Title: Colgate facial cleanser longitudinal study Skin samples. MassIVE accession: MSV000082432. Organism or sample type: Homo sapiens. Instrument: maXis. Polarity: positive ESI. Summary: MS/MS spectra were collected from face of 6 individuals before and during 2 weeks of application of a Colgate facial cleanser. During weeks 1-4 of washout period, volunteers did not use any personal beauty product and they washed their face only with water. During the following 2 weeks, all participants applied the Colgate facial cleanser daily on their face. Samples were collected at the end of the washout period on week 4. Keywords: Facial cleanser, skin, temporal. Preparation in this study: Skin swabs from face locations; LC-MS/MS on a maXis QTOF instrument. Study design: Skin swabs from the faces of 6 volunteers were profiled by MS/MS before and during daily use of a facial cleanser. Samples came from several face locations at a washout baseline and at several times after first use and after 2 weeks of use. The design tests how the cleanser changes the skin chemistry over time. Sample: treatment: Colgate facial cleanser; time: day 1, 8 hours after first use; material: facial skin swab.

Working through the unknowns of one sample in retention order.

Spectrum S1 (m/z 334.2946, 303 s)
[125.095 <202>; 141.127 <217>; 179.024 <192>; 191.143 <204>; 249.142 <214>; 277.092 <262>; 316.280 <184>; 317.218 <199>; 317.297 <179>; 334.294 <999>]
Ion formula probably C18H40NO4+. A better scan would help confirm this.

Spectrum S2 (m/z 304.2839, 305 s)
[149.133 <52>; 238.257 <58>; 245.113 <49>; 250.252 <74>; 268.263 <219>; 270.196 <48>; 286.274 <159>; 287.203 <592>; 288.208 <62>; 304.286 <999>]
Ion formula probably C17H38NO3+.

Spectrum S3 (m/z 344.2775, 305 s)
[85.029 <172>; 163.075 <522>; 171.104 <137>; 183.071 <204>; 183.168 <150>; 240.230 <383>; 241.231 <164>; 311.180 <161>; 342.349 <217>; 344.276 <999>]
Ion formula probably C19H38NO4+. A better scan would help confirm this.

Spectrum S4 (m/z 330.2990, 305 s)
[104.070 <78> "C4H10NO2+"; 264.264 <202>; 265.276 <73>; 274.249 <91>; 282.278 <55> "C18H36NO+ (CH4O2 lost)"; 292.266 <96>; 294.279 <999> "C19H36NO+ (2 H2O lost)"; 295.280 <264>; 312.286 <429>; 330.300 <475> "C19H40NO3+ precursor"]
Composition C19H40NO3+; not identified further. A better scan would help confirm this.

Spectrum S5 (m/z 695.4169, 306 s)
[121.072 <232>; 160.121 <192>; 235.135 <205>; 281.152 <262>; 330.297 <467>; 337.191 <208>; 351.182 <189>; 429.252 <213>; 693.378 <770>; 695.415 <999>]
Ion formula probably C32H64NaO14+. Another ion of the same compound would help confirm this.

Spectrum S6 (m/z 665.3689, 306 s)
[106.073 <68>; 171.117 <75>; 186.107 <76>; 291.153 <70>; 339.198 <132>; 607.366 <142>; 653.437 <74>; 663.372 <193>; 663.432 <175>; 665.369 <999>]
By mass alone: 171.117 C13H15+.

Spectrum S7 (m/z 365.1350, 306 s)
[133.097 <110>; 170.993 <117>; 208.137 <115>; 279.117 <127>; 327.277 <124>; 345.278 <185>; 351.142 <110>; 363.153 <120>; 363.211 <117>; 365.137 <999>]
Ion formula probably C20H22NaO5+. Another ion of the same compound would help confirm this.

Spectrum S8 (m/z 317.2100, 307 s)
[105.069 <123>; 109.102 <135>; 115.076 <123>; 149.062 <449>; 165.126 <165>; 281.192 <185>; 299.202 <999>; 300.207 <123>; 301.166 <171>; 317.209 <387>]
C20H29O3+; most likely C20H28O3 as [M+H]+. No structure assigned.
